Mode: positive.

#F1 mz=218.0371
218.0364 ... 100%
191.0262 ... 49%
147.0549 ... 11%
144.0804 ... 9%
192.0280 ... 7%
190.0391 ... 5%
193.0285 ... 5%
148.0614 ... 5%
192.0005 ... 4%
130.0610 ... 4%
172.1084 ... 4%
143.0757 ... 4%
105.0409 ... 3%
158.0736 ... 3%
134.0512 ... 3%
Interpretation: [M+H]+ of C10H7N3OS; best candidate, uncertain: 5-Hydroxythiabendazole, Oc1ccc2nc(-c3cscn3)[nH]c2c1. This spectrum alone may not be enough to confirm it. It comes off at 2.4 min.
Assigned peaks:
  147.0549 = C8H7N2O+ loss of C2HNS
  191.0262 = C9H7N2OS+ loss of HCN
  218.0364 = precursor
Possible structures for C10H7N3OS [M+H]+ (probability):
  5-Hydroxythiabendazole, Oc1ccc2nc(-c3cscn3)[nH]c2c1: 0.56
  2-(1,3-thiazol-4-yl)-1H-benzimidazol-4-ol, Oc1cccc2[nH]c(-c3cscn3)nc12: 0.03
  something else: 0.41

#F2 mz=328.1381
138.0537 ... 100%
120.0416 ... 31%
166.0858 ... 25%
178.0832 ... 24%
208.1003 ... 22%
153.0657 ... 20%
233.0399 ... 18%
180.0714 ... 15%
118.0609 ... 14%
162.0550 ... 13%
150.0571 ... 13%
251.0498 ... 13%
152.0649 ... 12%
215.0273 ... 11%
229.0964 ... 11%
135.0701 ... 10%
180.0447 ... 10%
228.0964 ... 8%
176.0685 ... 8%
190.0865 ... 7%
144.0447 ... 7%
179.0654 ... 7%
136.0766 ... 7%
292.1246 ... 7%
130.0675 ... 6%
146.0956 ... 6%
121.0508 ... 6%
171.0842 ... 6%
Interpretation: Tentative composition C15H22NO7+. It comes off at 2.9 min.
Assigned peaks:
  138.0537 = C7H8NO2+
  144.0447 = C9H6NO+
  146.0956 = C10H12N+
  162.0550 = C9H8NO2+
  166.0858 = C9H12NO2+
  190.0865 = C11H12NO2+
Possible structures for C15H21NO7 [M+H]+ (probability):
  CCOC(=O)c1ccc(NC2(CO)OC(CO)C(O)C2O)cc1: 0.15
  CCOC(=O)c1ccc(NC2OC(CO)C(O)C(O)C2O)cc1: 0.04
  something else: 0.81

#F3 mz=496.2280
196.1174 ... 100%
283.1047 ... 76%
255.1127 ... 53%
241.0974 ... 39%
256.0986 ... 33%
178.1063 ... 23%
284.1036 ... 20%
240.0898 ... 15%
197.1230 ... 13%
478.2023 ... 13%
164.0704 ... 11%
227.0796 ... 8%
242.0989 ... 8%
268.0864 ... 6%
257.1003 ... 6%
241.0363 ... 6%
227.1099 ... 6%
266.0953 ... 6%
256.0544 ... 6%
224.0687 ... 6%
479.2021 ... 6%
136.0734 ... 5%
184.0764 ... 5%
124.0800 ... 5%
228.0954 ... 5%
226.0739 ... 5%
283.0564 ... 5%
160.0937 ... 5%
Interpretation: Formula candidates: C23H34N3O9+, score 0.09. It comes off at 3.0 min.

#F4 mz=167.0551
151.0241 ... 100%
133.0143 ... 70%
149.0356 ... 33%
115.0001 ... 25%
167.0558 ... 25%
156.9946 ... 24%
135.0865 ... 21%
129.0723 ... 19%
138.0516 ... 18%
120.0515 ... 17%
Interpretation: Tentative composition C5H11O6+. This scan alone may not settle the call. It comes off at 3.1 min.

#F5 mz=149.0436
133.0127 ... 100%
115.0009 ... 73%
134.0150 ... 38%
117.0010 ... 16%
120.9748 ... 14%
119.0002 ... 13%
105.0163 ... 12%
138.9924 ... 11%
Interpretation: Tentative composition C4H6N4NaO+. This scan alone may not settle the call. It comes off at 3.1 min.

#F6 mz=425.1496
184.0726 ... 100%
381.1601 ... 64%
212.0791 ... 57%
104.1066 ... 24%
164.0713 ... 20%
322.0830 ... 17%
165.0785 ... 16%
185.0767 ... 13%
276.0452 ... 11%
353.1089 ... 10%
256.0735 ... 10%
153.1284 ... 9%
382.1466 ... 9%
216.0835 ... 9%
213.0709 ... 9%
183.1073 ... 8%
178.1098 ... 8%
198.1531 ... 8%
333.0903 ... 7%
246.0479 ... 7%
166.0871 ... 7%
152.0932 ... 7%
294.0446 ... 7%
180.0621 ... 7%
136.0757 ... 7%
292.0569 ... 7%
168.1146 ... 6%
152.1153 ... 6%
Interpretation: Neutral losses: CO2 to 381.1601. Low-mass fragments fit 104.1066 C5H14NO+. It comes off at 3.2 min.

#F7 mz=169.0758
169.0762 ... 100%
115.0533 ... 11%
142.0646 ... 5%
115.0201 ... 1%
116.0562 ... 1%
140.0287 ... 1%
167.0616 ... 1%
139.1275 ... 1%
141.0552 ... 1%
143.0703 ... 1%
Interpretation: [M+H]+ of C11H8N2; best candidate, uncertain: Norharman, c1ccc2c(c1)[nH]c1cnccc12. Likely class: Indoles and derivatives. This scan alone may not settle the call. It comes off at 3.6 min.
Assigned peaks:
  115.0533 = C9H7+ loss of C2H2N2
  142.0646 = C10H8N+ loss of HCN
  169.0762 = precursor
Possible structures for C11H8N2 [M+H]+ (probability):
  Norharman, c1ccc2c(c1)[nH]c1cnccc12: 0.58
  Carboline, c1ccc2c(c1)[nH]c1ncccc12: 0.04
  something else: 0.38

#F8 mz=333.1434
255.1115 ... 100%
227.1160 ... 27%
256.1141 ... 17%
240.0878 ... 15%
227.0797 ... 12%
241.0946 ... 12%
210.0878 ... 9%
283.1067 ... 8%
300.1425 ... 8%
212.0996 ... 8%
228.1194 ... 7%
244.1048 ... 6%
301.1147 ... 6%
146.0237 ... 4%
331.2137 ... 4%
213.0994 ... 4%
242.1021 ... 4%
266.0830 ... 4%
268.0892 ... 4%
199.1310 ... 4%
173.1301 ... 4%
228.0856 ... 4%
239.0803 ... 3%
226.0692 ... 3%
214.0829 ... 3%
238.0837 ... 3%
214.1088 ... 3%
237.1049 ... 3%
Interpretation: Likely formula C17H20N2O5 ([M+H]+, ion C17H21N2O5+). It comes off at 3.7 min.
Assigned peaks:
  227.0797 = C13H11N2O2+
  227.1160 = C14H15N2O+
  240.0878 = C11H14NO5+ loss of C6H7N
  241.0946 = C11H15NO5+•
  255.1115 = C15H15N2O2+ loss of C2H6O3
  283.1067 = C16H15N2O3+ loss of CH6O2

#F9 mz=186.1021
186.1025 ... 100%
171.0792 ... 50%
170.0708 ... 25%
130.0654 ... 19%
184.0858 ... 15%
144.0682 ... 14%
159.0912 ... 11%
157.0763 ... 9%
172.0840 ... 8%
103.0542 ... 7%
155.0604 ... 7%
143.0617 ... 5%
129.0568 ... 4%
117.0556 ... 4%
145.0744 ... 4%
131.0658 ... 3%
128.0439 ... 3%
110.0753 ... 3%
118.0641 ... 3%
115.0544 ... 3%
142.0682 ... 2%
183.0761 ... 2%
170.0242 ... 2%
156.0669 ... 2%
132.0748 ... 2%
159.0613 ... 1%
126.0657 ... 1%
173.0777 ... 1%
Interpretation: Likely formula C11H11N3 ([M+H]+, ion C11H12N3+). It comes off at 3.8 min.
Assigned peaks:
  103.0542 = C8H7+ loss of C3H5N3
  115.0544 = C9H7+ loss of C2H5N3
  118.0641 = C8H8N+ loss of C3H4N2
  130.0654 = C9H8N+ loss of C2H4N2
  144.0682 = C9H8N2+•
  155.0604 = C10H7N2+ loss of CH5N
  157.0763 = C10H9N2+ loss of CH3N
  159.0912 = C10H11N2+ loss of HCN
  170.0708 = C10H8N3+ loss of CH4
  171.0792 = C10H9N3+•
  186.1025 = precursor
Possible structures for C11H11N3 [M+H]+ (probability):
  N-methyl-5-phenylpyrimidin-2-amine, CNc1ncc(-c2ccccc2)cn1: 0.38
  something else: 0.62

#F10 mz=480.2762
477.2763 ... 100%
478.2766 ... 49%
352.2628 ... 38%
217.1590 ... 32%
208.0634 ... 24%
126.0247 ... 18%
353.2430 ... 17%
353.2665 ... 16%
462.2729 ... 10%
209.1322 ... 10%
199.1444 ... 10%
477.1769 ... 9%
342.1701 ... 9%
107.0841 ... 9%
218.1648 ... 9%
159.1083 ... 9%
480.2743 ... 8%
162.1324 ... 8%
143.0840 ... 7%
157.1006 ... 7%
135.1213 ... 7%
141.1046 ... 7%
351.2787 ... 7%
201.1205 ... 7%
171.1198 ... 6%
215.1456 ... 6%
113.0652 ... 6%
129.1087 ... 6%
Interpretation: Ion formula C26H42NO5S+; adduct and structure open. This scan alone may not settle the call. Some main peaks are unassigned, so the spectrum may be mixed. It comes off at 3.8 min.

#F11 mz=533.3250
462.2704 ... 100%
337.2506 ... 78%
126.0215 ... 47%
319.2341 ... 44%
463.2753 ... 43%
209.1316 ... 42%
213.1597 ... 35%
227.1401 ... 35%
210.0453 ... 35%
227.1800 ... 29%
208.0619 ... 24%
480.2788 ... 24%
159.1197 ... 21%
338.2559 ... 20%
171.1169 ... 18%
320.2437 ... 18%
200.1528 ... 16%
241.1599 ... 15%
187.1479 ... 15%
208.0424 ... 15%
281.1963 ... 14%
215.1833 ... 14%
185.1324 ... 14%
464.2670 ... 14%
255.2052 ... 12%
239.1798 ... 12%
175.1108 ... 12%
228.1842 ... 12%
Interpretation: Ion formula C26H49N2O7S+; adduct and structure open. Likely class: Steroids and steroid derivatives. It comes off at 4.1 min.
Assigned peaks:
  126.0215 = C2H8NO3S+
  159.1197 = C9H19S+
  171.1169 = C13H15+
  175.1108 = C12H15O+
  185.1324 = C14H17+
  187.1479 = C14H19+
  208.0424 = C10H10NO2S+
  208.0619 = C13H8N2O+•
  213.1597 = C11H21N2O2+
  215.1833 = C13H27S+
  227.1401 = C11H19N2O3+
  227.1800 = C17H23+
  239.1798 = C18H23+
  255.2052 = C14H27N2O2+
  281.1963 = C13H29O6+
  320.2437 = C16H34NO5+
  464.2670 = C22H42NO7S+ loss of C4H7N
  480.2788 = C26H42NO5S+ loss of 2 H2O + NH3

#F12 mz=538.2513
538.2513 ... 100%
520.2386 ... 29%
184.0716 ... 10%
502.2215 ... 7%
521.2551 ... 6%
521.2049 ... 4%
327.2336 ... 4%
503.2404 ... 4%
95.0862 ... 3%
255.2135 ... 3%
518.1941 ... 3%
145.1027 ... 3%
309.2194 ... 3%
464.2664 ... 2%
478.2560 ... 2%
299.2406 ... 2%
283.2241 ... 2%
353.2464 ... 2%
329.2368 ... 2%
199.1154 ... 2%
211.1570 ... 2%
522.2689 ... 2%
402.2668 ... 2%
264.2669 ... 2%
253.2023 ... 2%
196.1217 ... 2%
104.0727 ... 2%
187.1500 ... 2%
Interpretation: Low-mass fragments fit 95.0862 C7H11+. Formula candidates: C27H35F3N3O5+, score 0.11. It comes off at 4.5 min.

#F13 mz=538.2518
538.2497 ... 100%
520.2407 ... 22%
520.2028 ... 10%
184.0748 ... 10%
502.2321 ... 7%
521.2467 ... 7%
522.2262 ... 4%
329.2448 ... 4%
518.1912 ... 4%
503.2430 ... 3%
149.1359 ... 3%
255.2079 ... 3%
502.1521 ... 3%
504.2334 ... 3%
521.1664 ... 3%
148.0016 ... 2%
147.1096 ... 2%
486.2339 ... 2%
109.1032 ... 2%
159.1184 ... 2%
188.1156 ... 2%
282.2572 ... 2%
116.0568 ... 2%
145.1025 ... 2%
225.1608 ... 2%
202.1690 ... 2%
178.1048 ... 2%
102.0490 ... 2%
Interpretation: Neutral losses: H2O to 520.2407, 2 H2O to 502.2321. It comes off at 4.5 min.

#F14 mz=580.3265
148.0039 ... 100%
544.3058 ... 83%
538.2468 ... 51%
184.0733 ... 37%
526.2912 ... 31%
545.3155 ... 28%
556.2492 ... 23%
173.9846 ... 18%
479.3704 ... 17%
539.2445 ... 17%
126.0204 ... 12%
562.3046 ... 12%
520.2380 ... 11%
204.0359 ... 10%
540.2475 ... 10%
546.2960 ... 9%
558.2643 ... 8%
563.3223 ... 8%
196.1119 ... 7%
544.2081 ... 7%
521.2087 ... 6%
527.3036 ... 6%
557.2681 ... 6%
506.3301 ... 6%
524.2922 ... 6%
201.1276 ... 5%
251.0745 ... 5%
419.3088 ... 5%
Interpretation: Neutral losses: 2 H2O to 544.3058. It comes off at 4.8 min.

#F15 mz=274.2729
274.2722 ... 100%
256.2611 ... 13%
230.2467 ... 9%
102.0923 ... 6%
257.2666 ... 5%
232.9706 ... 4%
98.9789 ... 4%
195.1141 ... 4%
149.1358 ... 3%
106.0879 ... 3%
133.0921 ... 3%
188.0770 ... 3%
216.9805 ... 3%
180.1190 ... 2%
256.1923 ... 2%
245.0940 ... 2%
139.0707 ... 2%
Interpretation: Likely formula C16H35NO2 ([M+H]+, ion C16H36NO2+). It comes off at 4.9 min.

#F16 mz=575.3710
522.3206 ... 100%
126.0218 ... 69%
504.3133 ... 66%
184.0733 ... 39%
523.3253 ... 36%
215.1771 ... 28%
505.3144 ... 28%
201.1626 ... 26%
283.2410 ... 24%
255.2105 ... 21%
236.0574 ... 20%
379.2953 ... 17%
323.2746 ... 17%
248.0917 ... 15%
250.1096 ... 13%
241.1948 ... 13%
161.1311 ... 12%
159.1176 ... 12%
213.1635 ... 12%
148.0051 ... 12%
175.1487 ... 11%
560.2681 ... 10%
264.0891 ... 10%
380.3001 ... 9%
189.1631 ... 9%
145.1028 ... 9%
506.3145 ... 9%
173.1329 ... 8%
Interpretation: Low-mass fragments fit 173.1329 C13H17+, 159.1176 C12H15+. It comes off at 5.0 min.

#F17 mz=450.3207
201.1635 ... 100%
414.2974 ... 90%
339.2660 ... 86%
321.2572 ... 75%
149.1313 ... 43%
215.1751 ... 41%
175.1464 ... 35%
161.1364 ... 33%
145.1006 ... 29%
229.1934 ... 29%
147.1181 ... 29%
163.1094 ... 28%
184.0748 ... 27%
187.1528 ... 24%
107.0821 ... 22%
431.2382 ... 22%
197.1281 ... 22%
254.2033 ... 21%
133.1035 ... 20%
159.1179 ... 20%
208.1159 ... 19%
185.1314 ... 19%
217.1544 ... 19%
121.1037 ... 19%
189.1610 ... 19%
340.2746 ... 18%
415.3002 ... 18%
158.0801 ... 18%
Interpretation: [M+H]+ of C26H43NO5, probably Glycoursodeoxycholic acid, CC(CCC(=O)NCC(=O)O)C1CCC2C3C(O)CC4CC(O)CCC4(C)C3CCC12C. Likely class: Steroids and steroid derivatives. It comes off at 5.1 min.
Assigned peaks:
  145.1006 = C11H13+
  149.1313 = C11H17+
  158.0801 = C7H12NO3+
  185.1314 = C14H17+
  201.1635 = C15H21+
  229.1934 = C17H25+
  254.2033 = C19H26+•
  321.2572 = C24H33+
  339.2660 = C24H35O+
  340.2746 = C24H36O+•
  414.2974 = C26H40NO3+ loss of 2 H2O
Possible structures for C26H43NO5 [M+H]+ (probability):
  Glycoursodeoxycholic acid, CC(CCC(=O)NCC(=O)O)C1CCC2C3C(O)CC4CC(O)CCC4(C)C3CCC12C: 0.81
  glycodeoxycholic acid, CC(CCC(=O)NCC(=O)O)C1CCC2C3CCC4CC(O)CCC4(C)C3CC(O)C12C: 0.03
  something else: 0.16

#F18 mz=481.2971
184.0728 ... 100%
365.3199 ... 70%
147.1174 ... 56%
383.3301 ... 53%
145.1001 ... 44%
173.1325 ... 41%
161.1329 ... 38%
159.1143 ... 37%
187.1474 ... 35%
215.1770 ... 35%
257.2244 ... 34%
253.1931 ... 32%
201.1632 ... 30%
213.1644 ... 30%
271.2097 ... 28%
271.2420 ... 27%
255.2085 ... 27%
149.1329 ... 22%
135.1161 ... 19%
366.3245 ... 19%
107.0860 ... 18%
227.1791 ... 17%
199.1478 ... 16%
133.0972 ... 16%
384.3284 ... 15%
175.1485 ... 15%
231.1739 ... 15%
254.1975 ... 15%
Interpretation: Low-mass fragments fit 173.1325 C13H17+, 161.1329 C12H17+, 149.1329 C11H17+, 147.1174 C11H15+, 135.1161 C10H15+, 107.0860 C8H11+. It comes off at 5.4 min.

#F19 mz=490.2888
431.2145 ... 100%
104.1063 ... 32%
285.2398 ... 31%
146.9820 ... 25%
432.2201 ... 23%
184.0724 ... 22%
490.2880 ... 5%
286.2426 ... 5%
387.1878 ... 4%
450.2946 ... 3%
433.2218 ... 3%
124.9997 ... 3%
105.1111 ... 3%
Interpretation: Tentatively the lipid LPC 14:0 (C22H46NO7P, [M+Na]+). It comes off at 5.4 min.
Assigned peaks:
  104.1063 = C5H14NO+
  146.9820 = C2H5NaO4P+
  431.2145 = C19H37NaO7P+ loss of C3H9N
  490.2880 = precursor

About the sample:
Source given for the study: animalia
Mass spectrometer: maXis
Preparation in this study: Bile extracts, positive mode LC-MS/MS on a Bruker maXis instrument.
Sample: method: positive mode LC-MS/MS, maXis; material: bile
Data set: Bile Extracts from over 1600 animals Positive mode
